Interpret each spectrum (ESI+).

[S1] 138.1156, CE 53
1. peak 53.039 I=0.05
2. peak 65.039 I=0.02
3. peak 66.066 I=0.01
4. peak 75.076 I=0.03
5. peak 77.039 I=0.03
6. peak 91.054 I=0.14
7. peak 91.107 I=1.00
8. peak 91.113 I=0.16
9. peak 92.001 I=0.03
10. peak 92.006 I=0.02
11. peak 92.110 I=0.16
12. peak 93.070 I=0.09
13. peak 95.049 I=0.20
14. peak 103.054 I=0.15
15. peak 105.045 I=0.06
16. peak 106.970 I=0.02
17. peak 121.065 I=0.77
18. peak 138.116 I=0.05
Fragments with one fitting formula: 93.070 C7H9+. It comes off at 8.6 min.

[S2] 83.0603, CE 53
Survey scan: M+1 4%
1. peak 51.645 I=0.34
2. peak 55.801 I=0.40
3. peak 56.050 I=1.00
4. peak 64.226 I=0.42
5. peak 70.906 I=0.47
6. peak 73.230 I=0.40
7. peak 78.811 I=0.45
Ion C4H7N2+, likely [M+H]+ of C4H6N2; structure open. Much of the strong signal is not assigned to this ion. It comes off at 8.6 min.

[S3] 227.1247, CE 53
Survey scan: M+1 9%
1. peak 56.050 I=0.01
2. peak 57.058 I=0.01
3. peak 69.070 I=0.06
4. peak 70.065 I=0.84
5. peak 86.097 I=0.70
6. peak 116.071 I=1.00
The ion is C8H15N6O2+. A better scan would help confirm this. Estimated probability 0.97. It comes off at 8.6 min.
Ranked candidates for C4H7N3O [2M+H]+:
  Creatinine, CN1CC(=O)NC1=N, p=0.30
  other, p=0.70
Peak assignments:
  70.065 C4H8N+
  86.097 C5H12N+
  116.071 C5H10NO2+

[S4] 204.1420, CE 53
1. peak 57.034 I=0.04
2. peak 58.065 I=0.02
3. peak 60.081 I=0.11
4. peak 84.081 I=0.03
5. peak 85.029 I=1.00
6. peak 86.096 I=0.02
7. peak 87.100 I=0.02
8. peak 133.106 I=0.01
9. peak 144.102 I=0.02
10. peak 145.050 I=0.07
Tentative composition C9H19N2O3+. The selected precursor is its M+1 isotope peak. Estimated probability 0.55. The spectrum may be mixed. It comes off at 8.7 min.

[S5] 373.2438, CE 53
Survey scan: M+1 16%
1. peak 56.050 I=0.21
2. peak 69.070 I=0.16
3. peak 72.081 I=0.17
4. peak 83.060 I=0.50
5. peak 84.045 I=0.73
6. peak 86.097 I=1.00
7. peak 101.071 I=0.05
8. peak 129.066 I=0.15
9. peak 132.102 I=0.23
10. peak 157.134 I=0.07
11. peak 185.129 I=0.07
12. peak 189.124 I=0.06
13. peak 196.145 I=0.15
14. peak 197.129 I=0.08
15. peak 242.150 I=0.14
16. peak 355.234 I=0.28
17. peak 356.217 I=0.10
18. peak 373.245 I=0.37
[M+H]+ of C17H32N4O5; a weak lead is Gln-Leu-Ile, CCC(C)C(NC(=O)C(CC(C)C)NC(=O)C(N)CCC(N)=O)C(=O)O or something close to it. Estimated probability 0.52. It comes off at 8.6 min.
Ranked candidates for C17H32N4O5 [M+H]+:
  Gln-Ile-Leu, CCC(C)C(NC(=O)C(N)CCC(N)=O)C(=O)NC(CC(C)C)C(=O)O, p=0.08
  Gln-Leu-Ile, CCC(C)C(NC(=O)C(CC(C)C)NC(=O)C(N)CCC(N)=O)C(=O)O, p=0.05
  Gln-Leu-Leu, CC(C)CC(NC(=O)C(CC(C)C)NC(=O)C(N)CCC(N)=O)C(=O)O, p=0.05
  other, p=0.82
Peak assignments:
  56.050 C3H6N+
  69.070 C5H9+
  72.081 C4H10N+
  83.060 C4H7N2+
  84.045 C4H6NO+
  86.097 C5H12N+
  101.071 C4H9N2O+
  129.066 C5H9N2O2+
  132.102 C6H14NO2+
  157.134 C8H17N2O+
  185.129 C9H17N2O2+
  189.124 C8H17N2O3+
  196.145 C10H18N3O+
  197.129 C10H17N2O2+
  242.150 C11H20N3O3+
  355.234 C17H31N4O4+ (H2O lost)
  356.217 C17H30N3O5+ (NH3 lost)
  373.245 C17H33N4O5+ precursor

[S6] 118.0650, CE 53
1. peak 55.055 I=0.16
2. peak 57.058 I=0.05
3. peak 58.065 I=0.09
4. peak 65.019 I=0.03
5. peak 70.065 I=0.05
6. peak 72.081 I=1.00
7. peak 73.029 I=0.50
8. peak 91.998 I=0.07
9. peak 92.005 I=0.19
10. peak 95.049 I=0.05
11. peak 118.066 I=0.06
The ion is C8H8N+. A better scan would help confirm this. Much of the strong signal is not assigned to this ion. The spectrum may be mixed. It comes off at 8.7 min.

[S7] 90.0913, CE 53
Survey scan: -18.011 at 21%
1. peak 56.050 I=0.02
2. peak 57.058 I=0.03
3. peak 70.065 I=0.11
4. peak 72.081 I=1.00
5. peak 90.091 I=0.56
Likely Dimethylethanolamine, CN(C)CCO (C4H11NO, [M+H]+). Estimated probability 0.77. It comes off at 8.7 min.
Ranked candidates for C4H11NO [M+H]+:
  Dimethylethanolamine, CN(C)CCO, p=0.77
  other, p=0.23
Peak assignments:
  72.081 C4H10N+ (H2O lost)
  90.091 C4H12NO+ precursor

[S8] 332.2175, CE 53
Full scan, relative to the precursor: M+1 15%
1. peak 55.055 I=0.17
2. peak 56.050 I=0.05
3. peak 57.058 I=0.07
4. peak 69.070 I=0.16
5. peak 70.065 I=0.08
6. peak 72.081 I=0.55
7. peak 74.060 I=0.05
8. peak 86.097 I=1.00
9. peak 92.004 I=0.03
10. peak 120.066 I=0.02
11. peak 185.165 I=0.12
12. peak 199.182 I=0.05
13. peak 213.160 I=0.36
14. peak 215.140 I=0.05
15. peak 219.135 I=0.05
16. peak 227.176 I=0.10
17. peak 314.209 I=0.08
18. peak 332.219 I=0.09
Ion C15H30N3O5+, likely [M+H]+ of C15H29N3O5; structure open. Likely class: Polypeptides. Estimated probability 0.96. It comes off at 8.7 min.
Ranked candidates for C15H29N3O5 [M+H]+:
  Ile-Ile-Ser, CCC(C)C(N)C(=O)NC(C(=O)NC(CO)C(=O)O)C(C)CC, p=0.09
  Ile-Leu-Ser, CCC(C)C(N)C(=O)NC(CC(C)C)C(=O)NC(CO)C(=O)O, p=0.08
  Leu-Ile-Ser, CCC(C)C(NC(=O)C(N)CC(C)C)C(=O)NC(CO)C(=O)O, p=0.07
  Leu-Leu-Ser, CC(C)CC(N)C(=O)NC(CC(C)C)C(=O)NC(CO)C(=O)O, p=0.05
  other, p=0.71
Peak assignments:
  55.055 C4H7+
  56.050 C3H6N+
  69.070 C5H9+
  70.065 C4H8N+
  72.081 C4H10N+
  74.060 C3H8NO+
  86.097 C5H12N+
  185.165 C10H21N2O+
  199.182 C11H23N2O+
  213.160 C11H21N2O2+
  215.140 C10H19N2O3+
  219.135 C9H19N2O4+
  227.176 C12H23N2O2+
  332.219 C15H30N3O5+ precursor

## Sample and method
Organism: Mus musculus
Mass spectrometer: Thermo Q Exactive Orbitrap
Treatment: vehicle (saline)
Time: 4 h after injection
Material: duodenum intestinal content
Run details: chromatography: HILIC; Merck SeQuant ZIC-HILIC (150 x 2.1 mm, 5 µm); sample source: Intestinal content; treatment group: Vehicle
Title: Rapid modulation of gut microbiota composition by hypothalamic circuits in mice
